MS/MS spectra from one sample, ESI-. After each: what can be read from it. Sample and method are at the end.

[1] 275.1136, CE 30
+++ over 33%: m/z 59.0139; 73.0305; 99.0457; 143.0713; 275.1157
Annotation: Likely formula C12H20O7 ([M-H]-, ion C12H19O7-). This scan alone may not settle the call. Confidence 0.71. The spectrum may be mixed. Retention time: 3.0 min.

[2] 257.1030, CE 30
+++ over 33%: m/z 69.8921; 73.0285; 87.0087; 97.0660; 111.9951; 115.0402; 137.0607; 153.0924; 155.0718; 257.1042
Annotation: Ion formula probably C12H17O6-. Confidence 0.74. The spectrum may be mixed. Retention time: 3.0 min.

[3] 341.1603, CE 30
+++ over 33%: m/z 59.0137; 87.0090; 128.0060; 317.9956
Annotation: Ion formula probably C17H25O7-. Confidence 0.89. The spectrum may be mixed. Retention time: 3.0 min.

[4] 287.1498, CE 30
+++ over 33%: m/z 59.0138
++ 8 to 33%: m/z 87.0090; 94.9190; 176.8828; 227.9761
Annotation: Ion formula probably C14H23O6-. Confidence 0.62. The spectrum may be mixed. Retention time: 3.0 min.

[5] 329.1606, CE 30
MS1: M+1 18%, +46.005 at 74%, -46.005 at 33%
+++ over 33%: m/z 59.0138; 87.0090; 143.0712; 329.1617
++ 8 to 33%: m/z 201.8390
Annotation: Ion formula probably C16H25O7-. This scan alone may not settle the call. Confidence 0.88. Retention time: 3.0 min.

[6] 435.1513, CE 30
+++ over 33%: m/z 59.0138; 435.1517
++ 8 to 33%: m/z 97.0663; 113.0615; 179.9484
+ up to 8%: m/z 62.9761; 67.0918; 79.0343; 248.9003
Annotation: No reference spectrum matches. Tentative formulas, best first: C29H24O2P- (43% of fragment height); C18H27O12- (43% of fragment height); C19H23N4O8- (43% of fragment height). The spectrum may be mixed. Retention time: 3.0 min.

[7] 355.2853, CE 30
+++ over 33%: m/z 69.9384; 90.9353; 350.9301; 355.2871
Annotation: Ion formula probably C21H39O4-. This scan alone may not settle the call. Some main peaks are unassigned, so the spectrum may be mixed. The spectrum may be mixed. Retention time: 3.0 min.

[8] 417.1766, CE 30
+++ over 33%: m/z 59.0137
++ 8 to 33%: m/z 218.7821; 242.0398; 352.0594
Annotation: Composition C19H29O10-; not identified further. This scan alone may not settle the call. Confidence 0.97. The spectrum may be mixed. Retention time: 3.0 min.

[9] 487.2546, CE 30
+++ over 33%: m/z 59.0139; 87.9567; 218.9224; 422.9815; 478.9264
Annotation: Ion formula probably C24H39O10-. Another ion of the same compound would help confirm this. Some main peaks are unassigned, so the spectrum may be mixed. The spectrum may be mixed. Retention time: 3.0 min.

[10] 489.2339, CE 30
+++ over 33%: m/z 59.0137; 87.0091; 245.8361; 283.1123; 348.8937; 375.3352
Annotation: Ion formula probably C23H37O11-. Another ion of the same compound would help confirm this. Some main peaks are unassigned, so the spectrum may be mixed. The spectrum may be mixed. Retention time: 3.0 min.

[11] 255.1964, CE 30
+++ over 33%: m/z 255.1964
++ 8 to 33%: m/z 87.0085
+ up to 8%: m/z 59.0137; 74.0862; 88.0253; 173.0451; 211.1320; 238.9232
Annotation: Ion formula probably C15H27O3-. The spectrum may be mixed. Retention time: 3.0 min.

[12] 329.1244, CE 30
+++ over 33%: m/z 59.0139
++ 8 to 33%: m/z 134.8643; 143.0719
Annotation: Ion formula probably C15H21O8-. This scan alone may not settle the call. Confidence 0.80. The spectrum may be mixed. Retention time: 3.0 min.

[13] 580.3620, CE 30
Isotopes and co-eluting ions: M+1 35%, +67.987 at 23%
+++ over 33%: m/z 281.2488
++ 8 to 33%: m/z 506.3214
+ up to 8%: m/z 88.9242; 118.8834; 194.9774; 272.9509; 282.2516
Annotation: Likely the lipid LPC 18:1 (C26H52NO7P, [M+CH3COO]-). This scan alone may not settle the call. Confidence 0.81. Retention time: 3.0 min.

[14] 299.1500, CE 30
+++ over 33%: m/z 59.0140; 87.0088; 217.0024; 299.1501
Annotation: Ion formula probably C15H23O6-. Another ion of the same compound would help confirm this. The spectrum may be mixed. Retention time: 3.0 min.

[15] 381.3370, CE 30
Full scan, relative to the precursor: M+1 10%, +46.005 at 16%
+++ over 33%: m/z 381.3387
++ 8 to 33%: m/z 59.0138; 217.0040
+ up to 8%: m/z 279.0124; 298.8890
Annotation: Ion formula probably C24H45O3-. This scan alone may not settle the call. Retention time: 3.0 min.

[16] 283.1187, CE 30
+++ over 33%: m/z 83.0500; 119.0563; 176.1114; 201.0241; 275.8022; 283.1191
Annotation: Ion formula probably C14H19O6-. This scan alone may not settle the call. The spectrum may be mixed. Retention time: 3.0 min.

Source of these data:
Organism: Caenorhabditis elegans
Acquired on: Thermo Orbitrap ID-X Tribrid
Preparation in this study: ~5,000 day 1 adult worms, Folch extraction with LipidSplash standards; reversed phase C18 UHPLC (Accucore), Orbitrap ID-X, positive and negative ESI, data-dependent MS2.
Method: negative mode lipidomics, C18
Medium: NGM plates with OP50, 51 mM NaCl
Time: day 1 adult
Material: whole worms (day 1 adults)
Genotype: osm-8(dr170) mutant
Project: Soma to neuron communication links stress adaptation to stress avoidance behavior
